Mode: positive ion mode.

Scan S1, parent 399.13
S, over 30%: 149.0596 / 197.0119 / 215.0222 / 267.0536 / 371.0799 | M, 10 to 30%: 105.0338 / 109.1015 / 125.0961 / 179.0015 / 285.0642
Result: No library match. No confident formula. Low-mass fragments fit 125.0961 C8H13O+, 109.1015 C8H13+. RT = 292 s

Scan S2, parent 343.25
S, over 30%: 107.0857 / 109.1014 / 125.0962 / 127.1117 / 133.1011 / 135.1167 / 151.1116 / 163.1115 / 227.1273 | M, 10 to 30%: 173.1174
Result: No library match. No confident formula. Low-mass fragments fit 173.1174 C9H17O3+, 151.1116 C10H15O+, 135.1167 C10H15+, 133.1011 C10H13+, 127.1117 C8H15O+, 125.0962 C8H13O+, 109.1014 C8H13+, 107.0857 C8H11+. RT = 296 s

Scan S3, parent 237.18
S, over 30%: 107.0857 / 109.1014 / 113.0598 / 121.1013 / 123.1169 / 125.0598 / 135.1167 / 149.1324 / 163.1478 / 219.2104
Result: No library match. No confident formula. RT = 316 s

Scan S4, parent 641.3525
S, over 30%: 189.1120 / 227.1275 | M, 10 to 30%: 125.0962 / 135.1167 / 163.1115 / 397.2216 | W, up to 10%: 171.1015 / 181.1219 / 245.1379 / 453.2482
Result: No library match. No confident formula. Low-mass fragments fit 171.1015 C9H15O3+, 163.1115 C11H15O+, 135.1167 C10H15+, 125.0962 C8H13O+. RT = 307 s

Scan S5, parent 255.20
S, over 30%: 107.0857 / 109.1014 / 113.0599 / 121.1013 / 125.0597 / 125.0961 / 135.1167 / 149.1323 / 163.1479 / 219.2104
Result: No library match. No confident formula. RT = 316 s

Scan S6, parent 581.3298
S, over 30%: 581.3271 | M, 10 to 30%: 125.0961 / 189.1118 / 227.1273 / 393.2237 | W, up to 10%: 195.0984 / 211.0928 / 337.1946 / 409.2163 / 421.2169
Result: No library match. No confident formula. Low-mass fragments fit 125.0961 C8H13O+. RT = 304 s

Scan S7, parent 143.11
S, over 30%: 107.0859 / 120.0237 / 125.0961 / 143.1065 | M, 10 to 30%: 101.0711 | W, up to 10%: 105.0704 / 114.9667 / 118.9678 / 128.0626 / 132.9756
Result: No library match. No confident formula. RT = 316 s

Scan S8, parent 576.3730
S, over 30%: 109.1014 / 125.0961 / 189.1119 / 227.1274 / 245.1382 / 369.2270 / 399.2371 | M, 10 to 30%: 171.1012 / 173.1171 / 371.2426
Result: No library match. No confident formula. Low-mass fragments fit 173.1171 C9H17O3+, 125.0961 C8H13O+, 109.1014 C8H13+. RT = 302 s

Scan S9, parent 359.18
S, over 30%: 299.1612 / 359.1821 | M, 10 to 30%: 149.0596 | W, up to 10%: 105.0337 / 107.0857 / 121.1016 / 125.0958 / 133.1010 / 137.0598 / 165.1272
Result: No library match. No confident formula. RT = 296 s

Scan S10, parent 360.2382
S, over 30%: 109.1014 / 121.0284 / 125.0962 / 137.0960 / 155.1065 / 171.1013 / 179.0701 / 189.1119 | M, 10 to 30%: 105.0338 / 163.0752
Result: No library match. No confident formula. Low-mass fragments fit 155.1065 C9H15O2+, 137.0960 C9H13O+, 125.0962 C8H13O+, 109.1014 C8H13+. RT = 284 s

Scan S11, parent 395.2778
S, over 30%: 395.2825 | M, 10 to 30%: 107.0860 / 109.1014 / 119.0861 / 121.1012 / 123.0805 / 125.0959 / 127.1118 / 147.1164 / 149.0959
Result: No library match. No confident formula. Low-mass fragments fit 149.0959 C10H13O+, 147.1164 C11H15+, 127.1118 C8H15O+, 125.0959 C8H13O+, 123.0805 C8H11O+, 119.0861 C9H11+, 109.1014 C8H13+, 107.0860 C8H11+. RT = 313 s

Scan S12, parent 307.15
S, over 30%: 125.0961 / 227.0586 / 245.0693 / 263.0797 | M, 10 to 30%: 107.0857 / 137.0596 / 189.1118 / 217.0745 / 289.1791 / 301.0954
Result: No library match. No confident formula. Low-mass fragments fit 125.0961 C8H13O+, 107.0857 C8H11+. RT = 283 s

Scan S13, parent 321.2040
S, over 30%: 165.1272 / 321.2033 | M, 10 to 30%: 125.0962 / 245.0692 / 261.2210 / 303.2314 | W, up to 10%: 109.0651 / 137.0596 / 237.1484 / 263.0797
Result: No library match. No confident formula. Low-mass fragments fit 165.1272 C11H17O+, 125.0962 C8H13O+, 109.0651 C7H9O+. RT = 285 s

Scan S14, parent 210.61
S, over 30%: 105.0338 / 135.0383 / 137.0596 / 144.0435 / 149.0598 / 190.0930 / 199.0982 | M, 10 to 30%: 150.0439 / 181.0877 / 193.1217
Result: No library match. No confident formula. RT = 296 s

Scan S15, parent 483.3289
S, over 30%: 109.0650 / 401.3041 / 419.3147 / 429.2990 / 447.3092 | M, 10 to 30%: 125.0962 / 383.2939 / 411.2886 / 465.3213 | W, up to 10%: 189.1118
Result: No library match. No confident formula. Low-mass fragments fit 125.0962 C8H13O+, 109.0650 C7H9O+. RT = 317 s

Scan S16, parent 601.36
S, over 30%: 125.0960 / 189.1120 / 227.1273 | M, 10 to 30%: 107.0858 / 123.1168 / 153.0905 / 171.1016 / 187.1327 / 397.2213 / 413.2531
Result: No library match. No confident formula. Low-mass fragments fit 171.1016 C9H15O3+, 125.0960 C8H13O+, 123.1168 C9H15+, 107.0858 C8H11+. RT = 310 s

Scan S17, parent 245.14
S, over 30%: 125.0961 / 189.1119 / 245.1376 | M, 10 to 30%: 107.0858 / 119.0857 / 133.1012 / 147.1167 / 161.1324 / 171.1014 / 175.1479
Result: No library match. No confident formula. Low-mass fragments fit 171.1014 C9H15O3+, 125.0961 C8H13O+, 107.0858 C8H11+. RT = 298 s

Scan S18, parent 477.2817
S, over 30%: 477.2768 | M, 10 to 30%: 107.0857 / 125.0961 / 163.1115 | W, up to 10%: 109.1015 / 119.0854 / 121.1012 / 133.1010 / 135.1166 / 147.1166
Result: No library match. No confident formula. Low-mass fragments fit 163.1115 C11H15O+, 147.1166 C11H15+, 135.1166 C10H15+, 133.1010 C10H13+, 125.0961 C8H13O+, 119.0854 C9H11+, 109.1015 C8H13+, 107.0857 C8H11+. RT = 311 s

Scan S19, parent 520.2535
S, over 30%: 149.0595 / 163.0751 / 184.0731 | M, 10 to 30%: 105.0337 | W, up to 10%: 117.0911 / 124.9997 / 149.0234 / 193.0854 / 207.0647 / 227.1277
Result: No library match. No confident formula. Low-mass fragments fit 117.0911 C6H13O2+. RT = 305 s

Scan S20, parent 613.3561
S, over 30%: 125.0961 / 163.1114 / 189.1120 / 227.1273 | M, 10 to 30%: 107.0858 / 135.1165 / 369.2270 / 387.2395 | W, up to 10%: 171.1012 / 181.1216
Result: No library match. No confident formula. Low-mass fragments fit 135.1165 C10H15+, 125.0961 C8H13O+, 107.0858 C8H11+. RT = 302 s

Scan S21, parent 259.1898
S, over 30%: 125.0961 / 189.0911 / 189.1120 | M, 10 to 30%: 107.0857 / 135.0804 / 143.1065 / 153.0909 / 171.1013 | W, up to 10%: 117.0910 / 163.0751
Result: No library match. No confident formula. Low-mass fragments fit 143.1065 C8H15O2+, 125.0961 C8H13O+. RT = 296 s

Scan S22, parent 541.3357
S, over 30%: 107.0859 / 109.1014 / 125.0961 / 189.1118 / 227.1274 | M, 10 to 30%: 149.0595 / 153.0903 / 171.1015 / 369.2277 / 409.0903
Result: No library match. No confident formula. Low-mass fragments fit 171.1015 C9H15O3+, 125.0961 C8H13O+, 109.1014 C8H13+, 107.0859 C8H11+. RT = 303 s

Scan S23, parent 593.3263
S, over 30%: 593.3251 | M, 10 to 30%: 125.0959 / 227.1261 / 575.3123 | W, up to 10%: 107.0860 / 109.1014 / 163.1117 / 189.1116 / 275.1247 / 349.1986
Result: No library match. No confident formula. Low-mass fragments fit 163.1117 C11H15O+, 125.0959 C8H13O+, 109.1014 C8H13+, 107.0860 C8H11+. RT = 309 s

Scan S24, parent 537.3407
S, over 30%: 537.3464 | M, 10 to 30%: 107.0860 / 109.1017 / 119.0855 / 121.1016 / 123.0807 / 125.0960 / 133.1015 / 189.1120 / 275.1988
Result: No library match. No confident formula. Low-mass fragments fit 133.1015 C10H13+, 125.0960 C8H13O+, 123.0807 C8H11O+, 119.0855 C9H11+, 109.1017 C8H13+, 107.0860 C8H11+. RT = 310 s

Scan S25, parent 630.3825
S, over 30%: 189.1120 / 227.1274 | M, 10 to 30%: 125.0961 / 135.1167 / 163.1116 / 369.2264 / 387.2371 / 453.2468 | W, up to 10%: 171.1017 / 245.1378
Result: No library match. No confident formula. Low-mass fragments fit 171.1017 C9H15O3+, 163.1116 C11H15O+, 135.1167 C10H15+, 125.0961 C8H13O+. RT = 302 s

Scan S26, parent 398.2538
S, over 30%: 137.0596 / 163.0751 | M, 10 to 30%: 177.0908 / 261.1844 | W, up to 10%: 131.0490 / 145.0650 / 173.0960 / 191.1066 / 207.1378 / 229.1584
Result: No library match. No confident formula. RT = 319 s

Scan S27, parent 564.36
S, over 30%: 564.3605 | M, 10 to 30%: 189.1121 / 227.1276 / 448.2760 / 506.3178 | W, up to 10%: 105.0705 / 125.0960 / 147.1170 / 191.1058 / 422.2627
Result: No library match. No confident formula. Low-mass fragments fit 147.1170 C11H15+, 125.0960 C8H13O+, 105.0705 C8H9+. RT = 293 s

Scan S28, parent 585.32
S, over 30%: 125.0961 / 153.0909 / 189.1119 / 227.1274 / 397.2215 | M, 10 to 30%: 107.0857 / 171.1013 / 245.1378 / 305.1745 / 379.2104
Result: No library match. No confident formula. Low-mass fragments fit 125.0961 C8H13O+, 107.0857 C8H11+. RT = 289 s

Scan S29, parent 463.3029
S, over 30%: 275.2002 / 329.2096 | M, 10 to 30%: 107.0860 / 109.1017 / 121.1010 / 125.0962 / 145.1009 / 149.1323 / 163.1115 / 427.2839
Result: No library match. No confident formula. Low-mass fragments fit 163.1115 C11H15O+, 149.1323 C11H17+, 145.1009 C11H13+, 125.0962 C8H13O+, 109.1017 C8H13+, 107.0860 C8H11+. RT = 310 s

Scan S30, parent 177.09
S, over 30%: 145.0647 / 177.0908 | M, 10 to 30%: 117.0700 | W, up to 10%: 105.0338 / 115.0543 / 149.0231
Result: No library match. No confident formula. Low-mass fragments fit 117.0700 C9H9+, 115.0543 C9H7+. RT = 294 s

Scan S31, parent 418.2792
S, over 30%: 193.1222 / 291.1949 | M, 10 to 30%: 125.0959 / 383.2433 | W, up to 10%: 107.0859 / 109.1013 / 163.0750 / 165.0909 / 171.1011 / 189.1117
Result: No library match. No confident formula. Low-mass fragments fit 125.0959 C8H13O+, 109.1013 C8H13+, 107.0859 C8H11+. RT = 285 s

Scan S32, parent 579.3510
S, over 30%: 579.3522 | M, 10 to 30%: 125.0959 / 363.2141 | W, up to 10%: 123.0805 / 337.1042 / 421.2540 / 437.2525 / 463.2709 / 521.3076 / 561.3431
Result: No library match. No confident formula. Low-mass fragments fit 125.0959 C8H13O+, 123.0805 C8H11O+. RT = 286 s

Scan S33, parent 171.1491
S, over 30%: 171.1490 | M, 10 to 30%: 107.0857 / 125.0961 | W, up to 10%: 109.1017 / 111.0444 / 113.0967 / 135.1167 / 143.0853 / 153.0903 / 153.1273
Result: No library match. No confident formula. Low-mass fragments fit 125.0961 C8H13O+, 113.0967 C7H13O+, 109.1017 C8H13+. RT = 317 s

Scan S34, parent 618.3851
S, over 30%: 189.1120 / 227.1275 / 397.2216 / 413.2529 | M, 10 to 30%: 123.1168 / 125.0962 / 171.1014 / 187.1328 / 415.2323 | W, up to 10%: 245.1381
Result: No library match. No confident formula. Low-mass fragments fit 171.1014 C9H15O3+, 125.0962 C8H13O+, 123.1168 C9H15+. RT = 309 s

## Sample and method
The study covers: Homo sapiens, Felis catus
MS platform: qExactive
Study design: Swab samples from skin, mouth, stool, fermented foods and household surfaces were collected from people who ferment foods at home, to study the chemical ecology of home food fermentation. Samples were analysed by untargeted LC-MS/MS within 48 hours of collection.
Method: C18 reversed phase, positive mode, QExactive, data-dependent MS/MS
Extract: 70% methanol swab extract
Dataset: Fermentation Festival Samples GNPS
Accession: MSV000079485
